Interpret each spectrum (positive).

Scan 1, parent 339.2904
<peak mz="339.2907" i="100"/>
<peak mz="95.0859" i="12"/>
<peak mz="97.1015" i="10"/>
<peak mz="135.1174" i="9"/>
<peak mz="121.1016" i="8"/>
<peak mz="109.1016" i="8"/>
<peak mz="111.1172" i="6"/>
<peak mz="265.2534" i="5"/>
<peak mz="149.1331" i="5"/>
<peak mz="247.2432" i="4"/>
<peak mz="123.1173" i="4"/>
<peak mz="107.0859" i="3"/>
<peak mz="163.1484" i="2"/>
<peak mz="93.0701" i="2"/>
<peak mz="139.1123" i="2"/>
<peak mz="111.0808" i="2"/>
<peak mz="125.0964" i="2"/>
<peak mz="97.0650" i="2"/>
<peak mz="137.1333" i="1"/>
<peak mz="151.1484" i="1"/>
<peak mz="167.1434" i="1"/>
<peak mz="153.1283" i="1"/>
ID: C21H39O3+; most likely C21H40O4 as [M+H-H2O]+. No structure assigned. RT 16.3 min.
Peak assignments: m/z 93.0701 C7H9+; m/z 95.0859 C7H11+; m/z 97.0650 C6H9O+; m/z 97.1015 C7H13+; m/z 107.0859 C8H11+; m/z 109.1016 C8H13+; m/z 111.0808 C7H11O+; m/z 111.1172 C8H15+; m/z 121.1016 C9H13+; m/z 123.1173 C9H15+; m/z 125.0964 C8H13O+; m/z 135.1174 C10H15+; m/z 137.1333 C10H17+; m/z 139.1123 C9H15O+; m/z 149.1331 C11H17+ (C10H22O3 lost); m/z 151.1484 C11H19+ (C10H20O3 lost); m/z 153.1283 C10H17O+ (C11H22O2 lost); m/z 163.1484 C12H19+ (C9H20O3 lost); m/z 167.1434 C11H19O+ (C10H20O2 lost); m/z 247.2432 C18H31+ (C3H8O3 lost); m/z 265.2534 C18H33O+ (C3H6O2 lost); m/z 339.2907 precursor

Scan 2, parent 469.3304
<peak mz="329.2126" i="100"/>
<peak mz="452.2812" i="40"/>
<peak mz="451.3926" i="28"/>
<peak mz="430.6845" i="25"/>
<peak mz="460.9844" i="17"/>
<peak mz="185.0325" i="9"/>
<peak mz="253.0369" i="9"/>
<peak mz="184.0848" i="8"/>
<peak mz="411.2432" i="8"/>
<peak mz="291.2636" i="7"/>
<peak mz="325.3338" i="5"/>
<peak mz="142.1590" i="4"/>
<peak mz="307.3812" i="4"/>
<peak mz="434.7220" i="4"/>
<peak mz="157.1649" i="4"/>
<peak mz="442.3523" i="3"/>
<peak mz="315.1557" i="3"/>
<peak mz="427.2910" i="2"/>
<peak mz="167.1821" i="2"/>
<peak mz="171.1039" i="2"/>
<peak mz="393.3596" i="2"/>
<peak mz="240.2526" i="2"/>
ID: Ion formula probably C28H46NaO4+. A better scan would help confirm this. RT 16.4 min.

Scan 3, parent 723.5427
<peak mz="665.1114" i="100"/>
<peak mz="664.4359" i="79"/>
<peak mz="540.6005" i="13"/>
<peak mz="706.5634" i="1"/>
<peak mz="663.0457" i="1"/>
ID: Ion formula C39H77N2NaO6P+; adduct and structure open. A better scan would help confirm this. Much of the strong signal is not assigned to this ion. RT 16.5 min.

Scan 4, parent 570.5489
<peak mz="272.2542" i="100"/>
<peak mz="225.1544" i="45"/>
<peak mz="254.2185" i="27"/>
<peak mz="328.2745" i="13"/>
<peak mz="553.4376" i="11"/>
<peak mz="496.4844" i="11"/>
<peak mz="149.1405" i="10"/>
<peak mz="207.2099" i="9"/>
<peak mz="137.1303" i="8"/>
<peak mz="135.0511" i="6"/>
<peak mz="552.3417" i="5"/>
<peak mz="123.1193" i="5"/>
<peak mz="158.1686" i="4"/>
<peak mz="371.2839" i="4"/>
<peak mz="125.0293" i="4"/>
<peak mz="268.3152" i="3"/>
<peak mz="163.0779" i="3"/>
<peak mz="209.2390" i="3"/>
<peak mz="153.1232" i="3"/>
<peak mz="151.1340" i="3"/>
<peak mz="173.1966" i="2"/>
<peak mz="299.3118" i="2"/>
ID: Ion formula probably C35H72NO4+. A better scan would help confirm this. Much of the strong signal is not assigned to this ion. RT 16.5 min.

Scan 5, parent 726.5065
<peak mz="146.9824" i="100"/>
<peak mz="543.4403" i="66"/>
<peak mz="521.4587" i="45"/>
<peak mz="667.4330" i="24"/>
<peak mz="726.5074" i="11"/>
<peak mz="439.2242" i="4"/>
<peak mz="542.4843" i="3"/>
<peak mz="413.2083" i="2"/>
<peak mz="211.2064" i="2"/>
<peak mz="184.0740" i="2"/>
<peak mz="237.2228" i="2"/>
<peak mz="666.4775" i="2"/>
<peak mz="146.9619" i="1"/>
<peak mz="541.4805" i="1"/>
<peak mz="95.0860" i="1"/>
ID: C38H74NNaO8P+; most likely C38H74NO8P as [M+Na]+. No structure assigned. RT 16.5 min.
Peak assignments: m/z 146.9824 C2H5NaO4P+; m/z 521.4587 C33H61O4+; m/z 543.4403 C33H60NaO4+ (C5H14NO4P lost); m/z 667.4330 C35H65NaO8P+ (C3H9N lost); m/z 726.5074 precursor

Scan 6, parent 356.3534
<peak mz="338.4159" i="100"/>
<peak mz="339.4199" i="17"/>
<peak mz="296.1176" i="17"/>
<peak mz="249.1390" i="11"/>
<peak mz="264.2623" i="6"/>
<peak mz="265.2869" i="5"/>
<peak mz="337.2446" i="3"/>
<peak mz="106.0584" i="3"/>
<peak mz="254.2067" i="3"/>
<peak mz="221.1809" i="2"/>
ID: Ion formula C22H46NO2+; adduct and structure open. Much of the strong signal is not assigned to this ion. RT 16.6 min.

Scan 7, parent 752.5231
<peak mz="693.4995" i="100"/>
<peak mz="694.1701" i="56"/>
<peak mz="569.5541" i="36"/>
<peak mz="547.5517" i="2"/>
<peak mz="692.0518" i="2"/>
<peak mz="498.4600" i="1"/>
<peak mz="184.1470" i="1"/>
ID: Ion formula C40H76NNaO8P+; adduct and structure open. A better scan would help confirm this. Much of the strong signal is not assigned to this ion. RT 16.7 min.

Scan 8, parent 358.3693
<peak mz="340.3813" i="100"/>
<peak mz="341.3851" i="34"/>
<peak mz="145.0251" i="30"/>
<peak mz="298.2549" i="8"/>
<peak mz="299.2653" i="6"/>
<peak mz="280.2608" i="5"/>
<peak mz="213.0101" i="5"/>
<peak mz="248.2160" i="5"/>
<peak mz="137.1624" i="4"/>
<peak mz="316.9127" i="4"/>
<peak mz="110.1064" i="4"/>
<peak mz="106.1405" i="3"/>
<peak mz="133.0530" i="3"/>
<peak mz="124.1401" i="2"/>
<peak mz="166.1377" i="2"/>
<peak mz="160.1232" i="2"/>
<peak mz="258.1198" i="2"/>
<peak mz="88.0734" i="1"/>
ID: Ion formula C22H48NO2+; adduct and structure open. A better scan would help confirm this. RT 16.7 min.

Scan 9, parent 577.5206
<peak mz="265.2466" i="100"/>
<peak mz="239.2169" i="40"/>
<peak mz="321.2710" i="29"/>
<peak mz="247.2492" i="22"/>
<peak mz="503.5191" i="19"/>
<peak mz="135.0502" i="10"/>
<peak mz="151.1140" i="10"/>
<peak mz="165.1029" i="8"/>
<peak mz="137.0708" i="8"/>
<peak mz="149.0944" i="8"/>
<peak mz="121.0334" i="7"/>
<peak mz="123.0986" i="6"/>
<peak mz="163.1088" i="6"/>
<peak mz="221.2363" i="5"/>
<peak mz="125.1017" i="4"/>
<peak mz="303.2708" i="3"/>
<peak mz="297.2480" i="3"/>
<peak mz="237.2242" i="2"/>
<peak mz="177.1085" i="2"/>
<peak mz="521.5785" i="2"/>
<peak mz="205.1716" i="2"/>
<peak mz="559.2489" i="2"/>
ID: Ion formula C37H69O4+; adduct and structure open. A better scan would help confirm this. Much of the strong signal is not assigned to this ion. RT 16.7 min.

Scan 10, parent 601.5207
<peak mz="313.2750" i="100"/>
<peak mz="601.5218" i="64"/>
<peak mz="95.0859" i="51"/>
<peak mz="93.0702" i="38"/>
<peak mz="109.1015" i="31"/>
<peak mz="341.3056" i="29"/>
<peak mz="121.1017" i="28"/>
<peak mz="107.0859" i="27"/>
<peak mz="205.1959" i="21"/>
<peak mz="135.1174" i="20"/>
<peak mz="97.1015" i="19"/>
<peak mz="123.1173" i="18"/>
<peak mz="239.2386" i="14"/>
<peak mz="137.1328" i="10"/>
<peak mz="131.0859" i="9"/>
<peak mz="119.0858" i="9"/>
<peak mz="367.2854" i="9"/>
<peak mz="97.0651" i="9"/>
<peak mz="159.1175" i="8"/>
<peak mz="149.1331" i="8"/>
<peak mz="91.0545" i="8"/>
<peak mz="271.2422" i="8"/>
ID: Ion formula probably C39H69O4+. RT 16.7 min.
Peak assignments: m/z 91.0545 C7H7+; m/z 93.0702 C7H9+; m/z 95.0859 C7H11+; m/z 97.0651 C6H9O+; m/z 97.1015 C7H13+; m/z 107.0859 C8H11+; m/z 109.1015 C8H13+; m/z 119.0858 C9H11+; m/z 121.1017 C9H13+; m/z 123.1173 C9H15+; m/z 131.0859 C10H11+; m/z 135.1174 C10H15+; m/z 137.1328 C10H17+; m/z 149.1331 C11H17+; m/z 159.1175 C12H15+; m/z 205.1959 C15H25+; m/z 239.2386 C16H31O+; m/z 271.2422 C20H31+; m/z 313.2750 C19H37O3+; m/z 341.3056 C21H41O3+; m/z 367.2854 C22H39O4+; m/z 601.5218 precursor

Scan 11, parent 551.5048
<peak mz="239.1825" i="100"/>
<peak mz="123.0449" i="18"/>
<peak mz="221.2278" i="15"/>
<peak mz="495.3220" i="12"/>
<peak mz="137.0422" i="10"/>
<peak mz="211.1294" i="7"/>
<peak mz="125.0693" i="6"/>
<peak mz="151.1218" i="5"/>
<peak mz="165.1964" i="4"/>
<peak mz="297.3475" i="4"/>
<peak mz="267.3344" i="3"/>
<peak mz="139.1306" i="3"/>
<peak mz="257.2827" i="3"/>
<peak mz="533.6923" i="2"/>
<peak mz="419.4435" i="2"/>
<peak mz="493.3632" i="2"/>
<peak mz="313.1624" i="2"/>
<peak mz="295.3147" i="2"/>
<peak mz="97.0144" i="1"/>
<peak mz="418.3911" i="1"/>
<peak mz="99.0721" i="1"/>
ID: Ion formula probably C35H67O4+. RT 16.7 min.

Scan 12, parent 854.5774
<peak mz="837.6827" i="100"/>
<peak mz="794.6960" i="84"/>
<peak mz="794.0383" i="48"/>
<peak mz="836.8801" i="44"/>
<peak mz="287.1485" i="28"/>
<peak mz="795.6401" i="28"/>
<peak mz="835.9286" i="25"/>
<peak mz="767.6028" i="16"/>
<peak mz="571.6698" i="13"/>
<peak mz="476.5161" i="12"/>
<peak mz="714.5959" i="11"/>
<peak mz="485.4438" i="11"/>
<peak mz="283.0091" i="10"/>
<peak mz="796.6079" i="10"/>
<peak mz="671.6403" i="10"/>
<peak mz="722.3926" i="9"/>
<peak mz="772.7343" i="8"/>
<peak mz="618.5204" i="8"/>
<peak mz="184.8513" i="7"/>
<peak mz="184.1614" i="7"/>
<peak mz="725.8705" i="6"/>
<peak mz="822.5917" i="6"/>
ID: Ion formula probably C43H85NO13P+. A better scan would help confirm this. Much of the strong signal is not assigned to this ion. RT 16.8 min.

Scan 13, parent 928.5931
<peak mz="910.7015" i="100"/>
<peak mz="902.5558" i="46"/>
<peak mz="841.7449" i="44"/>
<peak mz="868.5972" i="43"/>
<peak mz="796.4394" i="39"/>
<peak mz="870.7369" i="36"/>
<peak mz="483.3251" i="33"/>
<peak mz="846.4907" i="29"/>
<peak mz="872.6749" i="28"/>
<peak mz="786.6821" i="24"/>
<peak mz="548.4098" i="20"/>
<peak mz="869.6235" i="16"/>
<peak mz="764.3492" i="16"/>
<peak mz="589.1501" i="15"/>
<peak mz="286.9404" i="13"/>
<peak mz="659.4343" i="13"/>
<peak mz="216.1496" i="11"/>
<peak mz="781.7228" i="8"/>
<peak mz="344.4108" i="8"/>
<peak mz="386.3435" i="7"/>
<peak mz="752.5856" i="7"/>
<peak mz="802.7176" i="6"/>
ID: Ion formula probably C49H87NO13P+. Much of the strong signal is not assigned to this ion. RT 16.8 min.

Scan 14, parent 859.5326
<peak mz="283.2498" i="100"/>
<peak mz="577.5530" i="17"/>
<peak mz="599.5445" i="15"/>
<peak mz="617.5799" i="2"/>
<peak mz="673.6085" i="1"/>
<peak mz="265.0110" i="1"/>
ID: Ion formula probably C43H81NaO13P+. A better scan would help confirm this. RT 16.8 min.

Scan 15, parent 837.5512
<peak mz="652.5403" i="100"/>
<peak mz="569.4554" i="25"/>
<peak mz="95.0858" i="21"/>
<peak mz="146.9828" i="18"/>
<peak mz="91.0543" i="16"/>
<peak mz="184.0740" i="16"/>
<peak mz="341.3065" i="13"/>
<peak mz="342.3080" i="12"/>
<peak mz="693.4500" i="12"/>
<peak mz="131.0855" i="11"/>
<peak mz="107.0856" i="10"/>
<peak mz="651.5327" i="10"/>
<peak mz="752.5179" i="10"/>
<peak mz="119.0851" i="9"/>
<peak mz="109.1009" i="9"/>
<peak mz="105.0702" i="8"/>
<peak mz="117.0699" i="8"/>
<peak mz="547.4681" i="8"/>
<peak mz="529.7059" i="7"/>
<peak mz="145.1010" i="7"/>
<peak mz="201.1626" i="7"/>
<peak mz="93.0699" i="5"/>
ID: Ion formula C46H79NO10P+; adduct and structure open. What was isolated is the M+1 isotope of that ion. RT 16.9 min.

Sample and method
Sample origin: Homo sapiens
Instrument: LTQ Orbitrap Velos
Material: cells
Strain: HEK293T
Time: 48 h
Treatment: viral protein NSP10 plasmid
Study: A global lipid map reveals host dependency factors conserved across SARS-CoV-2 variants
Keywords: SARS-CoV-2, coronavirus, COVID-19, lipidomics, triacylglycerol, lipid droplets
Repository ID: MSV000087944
